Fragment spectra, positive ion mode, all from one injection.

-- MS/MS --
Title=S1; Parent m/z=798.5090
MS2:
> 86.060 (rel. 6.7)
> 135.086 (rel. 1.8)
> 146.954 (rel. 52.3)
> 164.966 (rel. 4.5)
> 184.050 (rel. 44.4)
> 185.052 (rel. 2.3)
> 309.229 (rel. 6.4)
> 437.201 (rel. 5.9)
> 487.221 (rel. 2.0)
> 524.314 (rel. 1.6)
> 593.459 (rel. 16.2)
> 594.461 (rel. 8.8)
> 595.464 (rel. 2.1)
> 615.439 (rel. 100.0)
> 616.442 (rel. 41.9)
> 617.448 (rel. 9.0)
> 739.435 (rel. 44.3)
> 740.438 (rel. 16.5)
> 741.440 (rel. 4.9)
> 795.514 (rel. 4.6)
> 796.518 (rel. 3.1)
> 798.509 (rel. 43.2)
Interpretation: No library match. No confident formula. Precursor loses C3H9N to 739.435. Low-mass fragments fit 86.060 C4H8NO+. RT 4.4 min.

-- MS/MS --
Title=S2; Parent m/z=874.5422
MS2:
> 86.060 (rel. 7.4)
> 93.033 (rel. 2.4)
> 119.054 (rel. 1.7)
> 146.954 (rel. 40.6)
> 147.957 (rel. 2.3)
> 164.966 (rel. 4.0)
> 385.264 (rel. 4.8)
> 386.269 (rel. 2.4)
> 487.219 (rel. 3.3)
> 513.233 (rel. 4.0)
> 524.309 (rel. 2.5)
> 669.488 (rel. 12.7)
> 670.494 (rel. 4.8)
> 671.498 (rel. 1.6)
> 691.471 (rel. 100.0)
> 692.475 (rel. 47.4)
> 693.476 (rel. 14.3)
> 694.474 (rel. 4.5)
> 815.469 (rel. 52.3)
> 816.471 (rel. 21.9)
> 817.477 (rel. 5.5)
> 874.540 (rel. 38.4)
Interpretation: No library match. No confident formula. Precursor loses C3H9N to 815.469. Low-mass fragments fit 86.060 C4H8NO+. RT 4.6 min.

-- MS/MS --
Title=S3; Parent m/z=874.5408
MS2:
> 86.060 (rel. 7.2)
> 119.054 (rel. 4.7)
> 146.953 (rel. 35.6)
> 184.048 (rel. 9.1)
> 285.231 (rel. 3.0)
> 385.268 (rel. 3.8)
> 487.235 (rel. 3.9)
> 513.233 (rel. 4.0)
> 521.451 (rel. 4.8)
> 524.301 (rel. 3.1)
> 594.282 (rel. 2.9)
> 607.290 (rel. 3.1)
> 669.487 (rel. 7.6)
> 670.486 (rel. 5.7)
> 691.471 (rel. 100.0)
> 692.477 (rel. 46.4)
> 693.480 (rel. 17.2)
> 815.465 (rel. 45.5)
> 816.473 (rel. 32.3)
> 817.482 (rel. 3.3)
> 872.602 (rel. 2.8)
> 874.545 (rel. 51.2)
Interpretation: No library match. No confident formula. Precursor loses C3H9N to 815.465. Low-mass fragments fit 86.060 C4H8NO+. RT 4.6 min.

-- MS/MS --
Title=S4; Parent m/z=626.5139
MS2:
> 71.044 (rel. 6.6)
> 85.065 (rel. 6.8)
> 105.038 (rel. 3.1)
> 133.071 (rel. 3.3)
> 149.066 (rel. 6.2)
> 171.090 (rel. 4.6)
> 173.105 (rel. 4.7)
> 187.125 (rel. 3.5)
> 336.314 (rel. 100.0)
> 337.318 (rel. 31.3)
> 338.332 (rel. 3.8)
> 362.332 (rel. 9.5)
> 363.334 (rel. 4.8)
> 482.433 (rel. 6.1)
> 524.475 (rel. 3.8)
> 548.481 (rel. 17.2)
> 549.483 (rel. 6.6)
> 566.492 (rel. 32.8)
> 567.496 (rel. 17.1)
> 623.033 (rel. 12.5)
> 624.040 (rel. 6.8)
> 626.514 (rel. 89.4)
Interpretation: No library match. No confident formula. Precursor loses C2H4O2 to 566.492. Low-mass fragments fit 85.065 C5H9O+. RT 4.7 min.

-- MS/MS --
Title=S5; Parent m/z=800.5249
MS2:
> 86.060 (rel. 7.3) C4H8NO+
> 107.054 (rel. 1.9)
> 124.968 (rel. 2.7)
> 146.954 (rel. 39.4)
> 147.959 (rel. 1.7)
> 164.966 (rel. 4.2)
> 184.050 (rel. 100.0)
> 185.053 (rel. 7.6)
> 237.205 (rel. 1.3)
> 311.243 (rel. 5.7)
> 439.217 (rel. 3.3)
> 440.219 (rel. 1.4)
> 476.304 (rel. 1.8)
> 595.471 (rel. 11.3)
> 596.475 (rel. 4.9)
> 617.454 (rel. 62.7)
> 618.457 (rel. 24.7)
> 619.462 (rel. 5.9)
> 741.450 (rel. 28.6)
> 742.454 (rel. 12.9)
> 797.529 (rel. 2.0)
> 800.523 (rel. 29.7)
Interpretation: Tentative composition C44H76NNaO8P+. Likely class: Glycerophospholipids. Estimated probability 0.71. RT 4.8 min.

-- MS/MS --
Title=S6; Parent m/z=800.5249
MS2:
> 86.059 (rel. 6.3) C4H8NO+
> 91.017 (rel. 2.1)
> 146.954 (rel. 73.7)
> 147.959 (rel. 2.4)
> 164.966 (rel. 6.3)
> 184.050 (rel. 95.8)
> 185.052 (rel. 4.4)
> 311.245 (rel. 13.7)
> 312.248 (rel. 1.8)
> 439.217 (rel. 6.9)
> 476.307 (rel. 2.0)
> 487.221 (rel. 3.8)
> 595.470 (rel. 21.8)
> 596.474 (rel. 8.9)
> 597.480 (rel. 3.1)
> 617.454 (rel. 100.0)
> 618.459 (rel. 43.8)
> 619.460 (rel. 10.5)
> 741.451 (rel. 47.9)
> 742.454 (rel. 25.9) C41H68NaO8P+•
> 743.452 (rel. 5.2)
> 800.525 (rel. 57.6) precursor
Interpretation: Tentative composition C44H76NNaO8P+. Likely class: Glycerophospholipids. Estimated probability 0.71. RT 4.8 min.

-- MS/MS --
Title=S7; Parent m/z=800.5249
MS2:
> 86.059 (rel. 8.8) C4H8NO+
> 121.068 (rel. 2.2)
> 146.954 (rel. 72.2)
> 164.966 (rel. 5.1)
> 184.050 (rel. 55.0)
> 185.054 (rel. 1.8)
> 201.142 (rel. 1.7)
> 237.204 (rel. 1.8)
> 311.247 (rel. 10.5)
> 439.215 (rel. 5.6)
> 487.215 (rel. 2.0)
> 498.295 (rel. 1.7)
> 595.471 (rel. 19.3)
> 596.477 (rel. 8.4)
> 597.479 (rel. 2.8)
> 617.454 (rel. 100.0)
> 618.458 (rel. 36.0)
> 619.461 (rel. 9.3)
> 741.450 (rel. 41.4)
> 742.455 (rel. 20.3)
> 743.451 (rel. 5.7)
> 800.525 (rel. 45.4) precursor
Interpretation: Tentative composition C44H76NNaO8P+. Likely class: Glycerophospholipids. Estimated probability 0.71. RT 4.9 min.

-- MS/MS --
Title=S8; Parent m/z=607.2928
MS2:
> 91.020 (rel. 1.8)
> 124.054 (rel. 1.9)
> 145.072 (rel. 1.6) C4H9N4O2+
> 163.085 (rel. 11.8)
> 431.186 (rel. 1.8)
> 447.216 (rel. 2.0) C28H31O5+
> 459.209 (rel. 2.1)
> 460.221 (rel. 3.7) C27H30N3O4+
> 461.226 (rel. 6.6)
> 493.256 (rel. 2.2)
> 494.250 (rel. 1.6)
> 505.211 (rel. 3.6) C32H29N2O4+
> 547.269 (rel. 36.9) C34H35N4O3+
> 548.269 (rel. 13.7)
> 575.274 (rel. 3.7)
> 576.272 (rel. 3.1)
> 577.261 (rel. 1.6)
> 578.255 (rel. 2.1)
> 579.294 (rel. 1.8)
> 591.268 (rel. 1.6)
> 605.429 (rel. 2.2)
> 607.293 (rel. 100.0) precursor
Interpretation: Tentative composition C36H39N4O5+. Likely class: Tetrapyrroles and derivatives. Estimated probability 0.63. RT 4.9 min.

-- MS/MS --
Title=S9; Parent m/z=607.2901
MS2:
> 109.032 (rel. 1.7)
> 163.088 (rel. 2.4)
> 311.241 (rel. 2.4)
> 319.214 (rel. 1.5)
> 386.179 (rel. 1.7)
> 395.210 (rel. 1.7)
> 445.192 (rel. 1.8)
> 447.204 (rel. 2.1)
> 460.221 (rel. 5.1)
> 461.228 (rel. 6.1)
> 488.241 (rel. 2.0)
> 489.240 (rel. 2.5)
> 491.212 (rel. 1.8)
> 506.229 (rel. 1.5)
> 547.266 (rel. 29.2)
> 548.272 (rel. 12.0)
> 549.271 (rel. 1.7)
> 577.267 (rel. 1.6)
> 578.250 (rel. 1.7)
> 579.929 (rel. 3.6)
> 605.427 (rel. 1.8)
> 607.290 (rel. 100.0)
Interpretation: Tentative composition C36H39N4O5+. This scan alone may not settle the call. RT 4.9 min.

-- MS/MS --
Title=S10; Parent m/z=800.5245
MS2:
> 86.060 (rel. 7.9) C4H8NO+
> 124.968 (rel. 2.0)
> 146.954 (rel. 62.1)
> 147.955 (rel. 3.9)
> 164.967 (rel. 4.7)
> 184.050 (rel. 40.0)
> 185.052 (rel. 2.8)
> 237.203 (rel. 2.8)
> 311.246 (rel. 5.3)
> 439.218 (rel. 5.6)
> 487.221 (rel. 2.8)
> 524.312 (rel. 1.9)
> 593.282 (rel. 2.0)
> 595.473 (rel. 18.1) C39H63O4+
> 596.476 (rel. 8.0)
> 617.454 (rel. 100.0)
> 618.457 (rel. 39.5)
> 619.461 (rel. 5.8)
> 741.450 (rel. 43.7)
> 742.455 (rel. 21.7)
> 743.460 (rel. 5.3)
> 800.523 (rel. 42.9) precursor
Interpretation: Tentative composition C44H76NNaO8P+. Likely class: Glycerophospholipids. Estimated probability 0.71. RT 4.9 min.

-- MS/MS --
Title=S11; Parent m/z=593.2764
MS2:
> 123.013 (rel. 2.8)
> 123.086 (rel. 3.0)
> 180.087 (rel. 2.7) C6H14NO5+
> 181.059 (rel. 2.8)
> 193.060 (rel. 2.8)
> 310.299 (rel. 10.1)
> 311.307 (rel. 3.0)
> 327.333 (rel. 2.8)
> 365.156 (rel. 2.6)
> 431.177 (rel. 2.7)
> 447.208 (rel. 3.0) C30H27N2O2+
> 459.199 (rel. 2.6)
> 461.233 (rel. 5.0)
> 462.227 (rel. 2.6) C28H32NO5+
> 519.234 (rel. 3.2)
> 533.254 (rel. 24.4) C33H33N4O3+
> 534.252 (rel. 5.8) C34H34N2O4+•
> 535.246 (rel. 4.3)
> 564.249 (rel. 2.7) C34H34N3O5+
> 565.282 (rel. 3.1) C34H37N4O4+
> 591.251 (rel. 3.4)
> 593.276 (rel. 100.0) precursor
Interpretation: Tentative composition C35H37N4O5+. This scan alone may not settle the call. Estimated probability 0.70. RT 4.9 min.

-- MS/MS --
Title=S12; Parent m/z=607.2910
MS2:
> 107.050 (rel. 4.3) C7H7O+
> 121.070 (rel. 3.5)
> 133.072 (rel. 4.0)
> 135.051 (rel. 7.0)
> 151.050 (rel. 6.5) C7H7N2O2+
> 173.032 (rel. 5.1) C6H7NO5+•
> 183.101 (rel. 3.6) C10H15O3+
> 207.119 (rel. 5.4)
> 299.191 (rel. 4.6)
> 307.105 (rel. 3.4)
> 325.113 (rel. 4.4)
> 427.337 (rel. 4.0)
> 460.222 (rel. 6.3) C27H30N3O4+
> 461.223 (rel. 3.8) C31H29N2O2+
> 505.234 (rel. 4.4)
> 505.410 (rel. 3.6)
> 519.285 (rel. 3.5)
> 547.270 (rel. 28.3) C34H35N4O3+
> 548.274 (rel. 13.0)
> 549.264 (rel. 4.4)
> 591.474 (rel. 7.6)
> 607.291 (rel. 100.0) precursor
Interpretation: Tentative composition C36H39N4O5+. This scan alone may not settle the call. Estimated probability 0.65. RT 5.0 min.

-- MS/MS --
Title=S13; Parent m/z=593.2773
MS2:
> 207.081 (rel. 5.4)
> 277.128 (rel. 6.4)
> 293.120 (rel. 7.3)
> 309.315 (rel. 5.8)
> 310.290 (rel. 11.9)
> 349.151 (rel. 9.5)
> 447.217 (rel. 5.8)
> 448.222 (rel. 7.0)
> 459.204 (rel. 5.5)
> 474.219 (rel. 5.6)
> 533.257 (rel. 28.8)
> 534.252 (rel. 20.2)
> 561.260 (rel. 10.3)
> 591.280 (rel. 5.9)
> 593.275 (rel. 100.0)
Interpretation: Tentative composition C35H37N4O5+. RT 5.0 min.

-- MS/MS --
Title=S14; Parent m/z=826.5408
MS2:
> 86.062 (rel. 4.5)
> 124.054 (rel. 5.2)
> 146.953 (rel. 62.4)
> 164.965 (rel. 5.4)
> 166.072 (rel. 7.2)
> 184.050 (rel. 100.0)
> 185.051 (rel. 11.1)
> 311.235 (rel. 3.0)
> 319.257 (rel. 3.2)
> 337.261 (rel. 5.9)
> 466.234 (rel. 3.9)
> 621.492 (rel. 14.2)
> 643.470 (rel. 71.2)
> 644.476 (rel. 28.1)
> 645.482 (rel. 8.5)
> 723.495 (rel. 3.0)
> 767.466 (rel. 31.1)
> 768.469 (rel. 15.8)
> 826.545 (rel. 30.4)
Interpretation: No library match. No confident formula. Precursor loses C3H9N to 767.466. Low-mass fragments fit 166.072 C6H8N5O+. RT 5.1 min.

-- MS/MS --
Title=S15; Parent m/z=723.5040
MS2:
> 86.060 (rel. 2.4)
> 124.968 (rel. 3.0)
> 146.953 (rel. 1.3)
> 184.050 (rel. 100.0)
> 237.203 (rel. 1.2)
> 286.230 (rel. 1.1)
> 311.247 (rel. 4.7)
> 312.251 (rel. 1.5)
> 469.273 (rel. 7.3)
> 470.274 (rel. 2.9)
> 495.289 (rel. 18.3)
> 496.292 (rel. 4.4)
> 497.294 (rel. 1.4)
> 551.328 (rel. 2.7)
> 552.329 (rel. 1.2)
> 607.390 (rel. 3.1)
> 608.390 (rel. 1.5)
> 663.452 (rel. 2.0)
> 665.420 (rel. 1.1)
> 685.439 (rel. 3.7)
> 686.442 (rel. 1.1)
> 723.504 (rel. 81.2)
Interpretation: Tentative composition C39H72NaO10+. This scan alone may not settle the call. Estimated probability 0.78. RT 5.1 min.

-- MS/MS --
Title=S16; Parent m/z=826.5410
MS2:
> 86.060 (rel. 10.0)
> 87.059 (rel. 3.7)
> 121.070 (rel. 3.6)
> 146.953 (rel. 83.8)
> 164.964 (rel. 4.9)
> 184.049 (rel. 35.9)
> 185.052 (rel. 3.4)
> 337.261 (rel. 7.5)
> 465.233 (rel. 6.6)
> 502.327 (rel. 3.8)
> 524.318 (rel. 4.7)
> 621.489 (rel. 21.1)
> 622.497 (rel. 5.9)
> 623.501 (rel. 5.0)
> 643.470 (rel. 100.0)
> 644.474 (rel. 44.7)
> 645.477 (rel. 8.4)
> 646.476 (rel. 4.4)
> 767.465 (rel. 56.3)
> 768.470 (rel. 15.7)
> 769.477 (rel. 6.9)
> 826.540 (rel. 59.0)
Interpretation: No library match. No confident formula. Precursor loses C3H9N to 767.465. Low-mass fragments fit 86.060 C4H8NO+. RT 5.2 min.

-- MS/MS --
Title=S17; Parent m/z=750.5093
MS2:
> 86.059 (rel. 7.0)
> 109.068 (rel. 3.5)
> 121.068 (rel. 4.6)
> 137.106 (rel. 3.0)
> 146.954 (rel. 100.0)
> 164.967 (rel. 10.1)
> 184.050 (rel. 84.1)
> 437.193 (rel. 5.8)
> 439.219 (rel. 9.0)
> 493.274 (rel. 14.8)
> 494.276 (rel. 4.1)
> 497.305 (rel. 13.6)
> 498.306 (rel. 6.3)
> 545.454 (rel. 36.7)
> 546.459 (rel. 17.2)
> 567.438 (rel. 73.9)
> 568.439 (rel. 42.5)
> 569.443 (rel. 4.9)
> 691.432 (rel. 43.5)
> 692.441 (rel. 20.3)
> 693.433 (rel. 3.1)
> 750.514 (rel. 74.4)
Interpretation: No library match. Ranked ion formulas (unconfirmed): C37H78NNaO8PS+ (score 0.08, explains 84%). RT 5.3 min.

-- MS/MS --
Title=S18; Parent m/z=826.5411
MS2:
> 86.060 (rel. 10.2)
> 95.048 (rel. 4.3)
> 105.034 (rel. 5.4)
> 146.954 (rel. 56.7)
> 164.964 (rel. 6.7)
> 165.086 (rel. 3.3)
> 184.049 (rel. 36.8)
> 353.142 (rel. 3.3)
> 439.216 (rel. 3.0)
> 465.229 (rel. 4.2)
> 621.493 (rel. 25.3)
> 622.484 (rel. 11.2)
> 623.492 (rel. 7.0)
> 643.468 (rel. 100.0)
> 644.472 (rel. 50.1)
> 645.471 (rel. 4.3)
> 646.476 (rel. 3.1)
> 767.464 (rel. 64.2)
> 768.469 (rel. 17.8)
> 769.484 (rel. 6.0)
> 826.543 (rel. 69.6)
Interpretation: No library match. No confident formula. Precursor loses C3H9N to 767.464. Low-mass fragments fit 86.060 C4H8NO+. RT 5.3 min.

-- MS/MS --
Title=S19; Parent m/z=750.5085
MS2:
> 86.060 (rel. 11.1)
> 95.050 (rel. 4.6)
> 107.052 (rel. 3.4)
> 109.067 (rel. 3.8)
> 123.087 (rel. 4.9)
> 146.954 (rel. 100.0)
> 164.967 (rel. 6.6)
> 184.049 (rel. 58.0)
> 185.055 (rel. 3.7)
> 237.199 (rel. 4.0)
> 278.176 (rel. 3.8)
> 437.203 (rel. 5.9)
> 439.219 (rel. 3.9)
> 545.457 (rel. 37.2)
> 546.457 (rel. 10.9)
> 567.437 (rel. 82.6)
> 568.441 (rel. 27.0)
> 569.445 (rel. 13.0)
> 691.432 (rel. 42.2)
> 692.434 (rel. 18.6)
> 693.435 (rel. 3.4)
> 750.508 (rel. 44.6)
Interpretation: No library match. No confident formula. Precursor loses C3H9N to 691.432. Low-mass fragments fit 86.060 C4H8NO+. RT 5.3 min.

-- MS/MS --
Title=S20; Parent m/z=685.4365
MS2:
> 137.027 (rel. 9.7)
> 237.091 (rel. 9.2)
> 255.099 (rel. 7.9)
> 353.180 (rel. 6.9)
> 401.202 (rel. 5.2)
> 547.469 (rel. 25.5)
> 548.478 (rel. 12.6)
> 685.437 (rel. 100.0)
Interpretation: Composition C42H63NaO4P+; not identified further. This ion alone may not settle the call. RT 5.5 min.

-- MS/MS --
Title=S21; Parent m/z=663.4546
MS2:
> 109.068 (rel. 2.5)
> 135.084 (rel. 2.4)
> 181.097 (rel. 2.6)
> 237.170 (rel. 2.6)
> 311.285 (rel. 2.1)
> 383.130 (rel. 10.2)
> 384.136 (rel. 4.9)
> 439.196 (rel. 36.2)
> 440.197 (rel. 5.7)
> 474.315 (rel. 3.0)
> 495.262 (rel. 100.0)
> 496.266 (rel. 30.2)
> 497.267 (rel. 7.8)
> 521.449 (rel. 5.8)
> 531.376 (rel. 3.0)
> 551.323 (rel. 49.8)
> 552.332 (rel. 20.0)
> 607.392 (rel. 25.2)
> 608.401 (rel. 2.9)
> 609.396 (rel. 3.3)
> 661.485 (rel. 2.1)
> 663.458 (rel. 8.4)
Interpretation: Composition C42H64O4P+; not identified further. This scan alone may not settle the call. RT 5.8 min.

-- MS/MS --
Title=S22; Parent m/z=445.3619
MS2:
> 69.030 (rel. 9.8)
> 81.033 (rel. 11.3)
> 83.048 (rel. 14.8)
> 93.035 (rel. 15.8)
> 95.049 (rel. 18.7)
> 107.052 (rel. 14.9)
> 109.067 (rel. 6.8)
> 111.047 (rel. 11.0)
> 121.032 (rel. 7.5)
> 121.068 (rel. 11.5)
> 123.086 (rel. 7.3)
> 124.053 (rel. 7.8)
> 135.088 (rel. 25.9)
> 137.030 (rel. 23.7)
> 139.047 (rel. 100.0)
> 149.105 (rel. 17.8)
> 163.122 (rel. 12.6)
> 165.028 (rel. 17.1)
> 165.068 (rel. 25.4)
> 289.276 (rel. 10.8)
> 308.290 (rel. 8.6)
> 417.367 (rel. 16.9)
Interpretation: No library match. No confident formula. Precursor loses CO to 417.367. Low-mass fragments fit 95.049 C6H7O+. RT 5.8 min.

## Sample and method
Organism: Pseudo-nitzschia multistriata
Mass spectrometer: impact HD
Material: cells (endometabolome)
Dataset: Pseudo-nitzschia multistriata
Keywords: Pseudo-nitzschia, Natural Products, Endometabolome, Exometabolome
MassIVE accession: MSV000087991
